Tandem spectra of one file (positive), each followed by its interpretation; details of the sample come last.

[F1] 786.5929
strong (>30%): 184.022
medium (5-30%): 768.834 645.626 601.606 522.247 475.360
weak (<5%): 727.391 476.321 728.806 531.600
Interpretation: Best ion formula, uncertain: C44H85NO8P+. Elutes at 86.3 min.
Assigned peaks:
  184.022 C7H6NO5+

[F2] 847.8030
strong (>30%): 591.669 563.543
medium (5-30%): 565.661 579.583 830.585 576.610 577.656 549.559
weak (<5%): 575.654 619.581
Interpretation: Best ion formula, uncertain: C55H107O5+. This scan alone may not settle the call. Elutes at 72.8 min.

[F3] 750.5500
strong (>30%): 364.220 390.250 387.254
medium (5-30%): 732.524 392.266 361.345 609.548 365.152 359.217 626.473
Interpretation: Formula candidates: C40H82NO7P2+ 0.37. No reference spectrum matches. Elutes at 67.0 min.

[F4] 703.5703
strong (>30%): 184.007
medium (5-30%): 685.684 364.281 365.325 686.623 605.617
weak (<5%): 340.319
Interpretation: Best ion formula, uncertain: C39H80N2O6P+. Elutes at 79.1 min.

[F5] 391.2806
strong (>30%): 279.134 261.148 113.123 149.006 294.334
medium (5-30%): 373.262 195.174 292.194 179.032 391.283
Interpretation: Best ion formula, uncertain: C24H39O4+. Some main peaks are unassigned, so the spectrum may be mixed. Elutes at 85.4 min.

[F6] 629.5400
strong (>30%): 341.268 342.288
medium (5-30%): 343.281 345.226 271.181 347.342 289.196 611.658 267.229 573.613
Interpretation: Formula candidates: C36H73N2O6+ 0.20. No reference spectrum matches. Elutes at 70.5 min.

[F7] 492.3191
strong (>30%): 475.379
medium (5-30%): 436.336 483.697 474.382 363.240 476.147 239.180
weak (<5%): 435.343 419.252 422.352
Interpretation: Best ion formula, uncertain: C28H47NO4P+. This ion alone may not settle the call. Some main peaks are unassigned, so the spectrum may be mixed. Elutes at 82.7 min.

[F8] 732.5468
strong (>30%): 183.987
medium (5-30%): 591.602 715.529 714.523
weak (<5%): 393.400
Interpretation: Best ion formula, uncertain: C40H79NO8P+. Elutes at 80.3 min.

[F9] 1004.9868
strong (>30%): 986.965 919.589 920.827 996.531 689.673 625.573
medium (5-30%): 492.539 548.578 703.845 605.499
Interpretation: Best ion formula, uncertain: C65H130NO5+. Elutes at 78.4 min.

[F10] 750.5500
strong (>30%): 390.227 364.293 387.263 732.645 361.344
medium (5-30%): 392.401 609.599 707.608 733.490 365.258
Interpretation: Formula candidates: C40H82NO7P2+ 0.36. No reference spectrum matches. Elutes at 83.2 min.

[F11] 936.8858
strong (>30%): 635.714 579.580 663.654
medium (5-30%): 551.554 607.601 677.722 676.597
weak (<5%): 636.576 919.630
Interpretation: Best ion formula, uncertain: C59H118NO6+. Elutes at 76.2 min.

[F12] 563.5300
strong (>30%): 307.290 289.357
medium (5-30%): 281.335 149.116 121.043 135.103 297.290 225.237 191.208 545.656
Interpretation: By mass alone: 149.116 C7H17O3+. Formula: undetermined. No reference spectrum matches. Elutes at 72.6 min.

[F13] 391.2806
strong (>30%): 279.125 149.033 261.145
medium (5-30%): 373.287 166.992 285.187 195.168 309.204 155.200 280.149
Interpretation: Best ion formula, uncertain: C24H39O4+. This scan alone may not settle the call. Some main peaks are unassigned, so the spectrum may be mixed. Elutes at 82.7 min.

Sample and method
Source: Homo sapiens
Acquired on: LTQ Orbitrap Velos
Preparation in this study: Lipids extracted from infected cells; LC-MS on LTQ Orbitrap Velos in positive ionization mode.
Time: 12 h post-infection
Strain: 2B4
Method: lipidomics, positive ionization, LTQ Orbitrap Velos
Material: cells
Dose: MOI 5
Treatment: mock infection
Study: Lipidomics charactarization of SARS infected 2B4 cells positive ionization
Tags: proteomics
Accession: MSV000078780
